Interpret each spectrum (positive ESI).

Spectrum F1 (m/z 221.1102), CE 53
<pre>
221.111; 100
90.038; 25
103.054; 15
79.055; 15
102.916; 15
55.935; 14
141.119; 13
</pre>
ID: [M+H]+ of C12H16N2S; best candidate, uncertain: Xylazine, Cc1cccc(C)c1NC1=NCCCS1. Likely class: Benzene and substituted derivatives. Retention 23.1 min.
Chance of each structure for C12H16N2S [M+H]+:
Xylazine, Cc1cccc(C)c1NC1=NCCCS1: 64%
4-ethyl-5-phenyl-1,3-diazinane-2-thione, CCC1NC(=S)NCC1c1ccccc1: 4%
something else: 32%
Annotated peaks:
79.055 C6H7+
90.038 C3H8NS+
103.054 C8H7+
221.111 C12H17N2S+ (precursor)

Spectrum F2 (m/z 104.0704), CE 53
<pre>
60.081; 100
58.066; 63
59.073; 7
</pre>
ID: C4H10NO2+; most likely C4H9NO2 as [M+H]+. No structure assigned. The spectrum may be mixed. Retention 23.1 min.
Annotated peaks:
58.066 C3H8N+
60.081 C3H10N+

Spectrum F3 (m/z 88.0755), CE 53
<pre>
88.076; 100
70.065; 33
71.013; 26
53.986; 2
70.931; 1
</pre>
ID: C4H10NO+; most likely C4H9NO as [M+H]+. No structure assigned. Retention 23.1 min.
Chance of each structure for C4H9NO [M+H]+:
2-(1-Aziridinyl)ethanol, OCCN1CC1: 28%
1-aminocyclobutan-1-ol, NC1(O)CCC1: 7%
2-aminobut-3-en-2-ol, C=CC(C)(N)O: 5%
something else: 60%
Annotated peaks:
70.065 C4H8N+
88.076 C4H10NO+ (precursor)

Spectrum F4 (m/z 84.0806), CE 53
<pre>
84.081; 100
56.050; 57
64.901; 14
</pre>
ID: The ion is C5H10N+. This scan alone may not settle the call. The spectrum may be mixed. Retention 23.1 min.
Chance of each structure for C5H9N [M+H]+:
Pentanenitrile, CCCCC#N: 9%
2-Methylbutyronitrile, CCC(C)C#N: 4%
something else: 87%
Annotated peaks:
56.050 C3H6N+
84.081 C5H10N+ (precursor)

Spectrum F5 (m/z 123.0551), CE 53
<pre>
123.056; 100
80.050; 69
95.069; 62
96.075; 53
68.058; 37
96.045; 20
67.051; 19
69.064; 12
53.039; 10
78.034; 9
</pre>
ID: Best structure, with high confidence: Nicotinamide, NC(=O)c1cccnc1 (C6H6N2O, [M+H]+). The spectrum may be mixed. Retention 23.1 min.

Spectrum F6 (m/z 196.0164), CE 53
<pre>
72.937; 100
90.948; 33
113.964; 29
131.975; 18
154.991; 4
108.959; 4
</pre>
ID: Likely inorganic or metal-containing ion. Retention 23.1 min.

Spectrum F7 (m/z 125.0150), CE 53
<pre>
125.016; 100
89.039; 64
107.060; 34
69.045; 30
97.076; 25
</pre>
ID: The ion is C7H6Cl+. This scan alone may not settle the call. Retention 23.1 min.

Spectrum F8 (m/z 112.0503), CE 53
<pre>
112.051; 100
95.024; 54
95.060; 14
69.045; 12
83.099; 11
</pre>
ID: [M+H]+ of C4H5N3O; a weak lead is Cytosine, N=c1ccnc(O)[nH]1 or something close to it. Retention 23.1 min.
Chance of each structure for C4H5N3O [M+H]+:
Cytosine, N=c1ccnc(O)[nH]1: 48%
Imexon, NC1=NC(=O)N2CC12: 3%
something else: 49%
Annotated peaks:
69.045 C3H5N2+
95.024 C4H3N2O+
112.051 C4H6N3O+ (precursor)

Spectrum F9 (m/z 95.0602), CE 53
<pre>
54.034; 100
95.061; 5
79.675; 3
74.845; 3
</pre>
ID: The ion is C5H7N2+. This scan alone may not settle the call. Retention 23.2 min.
Annotated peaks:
54.034 C3H4N+
95.061 C5H7N2+ (precursor)

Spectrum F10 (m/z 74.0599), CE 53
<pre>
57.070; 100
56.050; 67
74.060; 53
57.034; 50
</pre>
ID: C3H8NO+; most likely C3H7NO as [M+H]+. No structure assigned. The spectrum may be mixed. Retention 23.2 min.
Chance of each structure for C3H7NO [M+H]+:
Aminoacetone, CC(=O)CN: 51%
something else: 49%
Annotated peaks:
56.050 C3H6N+
57.034 C3H5O+
74.060 C3H8NO+ (precursor)

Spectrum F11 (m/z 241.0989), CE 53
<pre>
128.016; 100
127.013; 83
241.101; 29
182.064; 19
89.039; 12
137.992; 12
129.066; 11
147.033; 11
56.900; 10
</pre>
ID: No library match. Formula: undetermined. Retention 23.2 min.

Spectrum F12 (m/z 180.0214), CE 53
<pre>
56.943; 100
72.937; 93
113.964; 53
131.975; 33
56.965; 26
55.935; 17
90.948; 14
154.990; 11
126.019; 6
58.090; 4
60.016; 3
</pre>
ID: Likely inorganic or metal-containing ion. Retention 23.2 min.

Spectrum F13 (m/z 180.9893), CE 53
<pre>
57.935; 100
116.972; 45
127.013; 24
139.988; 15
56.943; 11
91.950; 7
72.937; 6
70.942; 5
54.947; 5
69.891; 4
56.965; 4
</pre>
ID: Likely inorganic or metal-containing ion. The spectrum may be mixed. Retention 23.2 min.

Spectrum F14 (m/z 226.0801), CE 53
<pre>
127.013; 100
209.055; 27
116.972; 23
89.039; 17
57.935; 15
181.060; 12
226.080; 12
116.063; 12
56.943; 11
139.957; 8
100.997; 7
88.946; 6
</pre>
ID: The ion is C12H15ClNO+. The selected precursor is its M+2 isotope peak. Retention 23.2 min.

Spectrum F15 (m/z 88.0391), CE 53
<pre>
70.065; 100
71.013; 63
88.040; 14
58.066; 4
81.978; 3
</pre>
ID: The ion is C3H6NO2+. The spectrum may be mixed. Retention 23.2 min.

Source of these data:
Organism: Rattus norvegicus
Instrument: Thermo Q Exactive Orbitrap
Treatment: vehicle (saline)
Health: control (group housed)
Material: serum
Time: 3 weeks treatment
Sample metadata: chromatography: HILIC; SeQuant ZIC-HILIC (150 x 2.1mm,5um); group: Control
Data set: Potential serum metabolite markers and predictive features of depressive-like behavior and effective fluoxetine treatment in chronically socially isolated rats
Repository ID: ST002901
